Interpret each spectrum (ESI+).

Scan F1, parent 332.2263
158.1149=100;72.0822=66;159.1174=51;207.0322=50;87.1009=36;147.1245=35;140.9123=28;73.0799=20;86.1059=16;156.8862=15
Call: Fragments with one fitting formula: 147.1245 C5H15N4O+. RT 18.5 min.

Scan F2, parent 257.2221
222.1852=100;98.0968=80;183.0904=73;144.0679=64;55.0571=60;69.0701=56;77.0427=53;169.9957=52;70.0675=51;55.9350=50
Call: Best ion formula, uncertain: C14H29N2O2+. Much of the strong signal is not assigned to this ion. RT 18.3 min.

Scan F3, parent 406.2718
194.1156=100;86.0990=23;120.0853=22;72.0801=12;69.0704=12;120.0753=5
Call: Best ion formula, uncertain: C22H36N3O4+. This scan alone may not settle the call. Much of the strong signal is not assigned to this ion. RT 18.2 min.

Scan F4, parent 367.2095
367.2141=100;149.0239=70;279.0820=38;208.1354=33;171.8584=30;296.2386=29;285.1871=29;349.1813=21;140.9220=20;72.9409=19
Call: Unknown. RT 18.5 min.

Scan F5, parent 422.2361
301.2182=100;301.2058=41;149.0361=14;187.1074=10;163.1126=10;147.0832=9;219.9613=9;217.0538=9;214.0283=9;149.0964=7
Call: Fragments with one fitting formula: 163.1126 C11H15O+, 149.0964 C10H13O+. RT 18.4 min.

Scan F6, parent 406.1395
263.0827=100 (C16H11N2O2+ loss of C6H9NO3);406.1401=44 (precursor);206.0849=40 (C14H10N2+•);291.0845=36 (C13H13N3O5+•);235.0868=18 (C15H11N2O+ loss of C7H9NO4);388.1312=18 (C22H18N3O4+ loss of H2O);205.0722=17;194.1149=10;120.0822=9;233.1748=7
Call: Best ion formula, uncertain: C22H20N3O5+. (p = 0.63). RT 18.5 min.
Structure candidates for C22H19N3O5 [M+H]+, most likely first: O=C(OCC(=O)N1CCCC1=O)c1ccccc1Cc1nc2ccccc2c(=O)[nH]1, p=0.13; O=C(O)C1CCCN1C(=O)c1cccc(Nc2c(Nc3ccccc3)c(=O)c2=O)c1, p=0.05; something else, p=0.82

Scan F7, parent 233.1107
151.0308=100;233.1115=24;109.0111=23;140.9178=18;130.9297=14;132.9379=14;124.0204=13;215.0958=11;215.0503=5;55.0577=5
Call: Best ion formula, uncertain: C13H17N2S+. The call may need more than this one scan. Much of the strong signal is not assigned to this ion. RT 18.4 min.

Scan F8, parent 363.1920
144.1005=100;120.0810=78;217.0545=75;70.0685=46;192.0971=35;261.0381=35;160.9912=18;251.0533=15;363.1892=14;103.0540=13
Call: Fragments with one fitting formula: 120.0810 C8H10N+, 103.0540 C8H7+. RT 18.4 min.

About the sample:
Source given for the study: vinegar
Acquired on: Agilent 5977B,  TripleTOF5600
This injection: material: commercial vinegar
Study: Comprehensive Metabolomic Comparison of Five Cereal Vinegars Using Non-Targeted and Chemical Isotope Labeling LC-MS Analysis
Keywords: GC-MS, LC-MS
MassIVE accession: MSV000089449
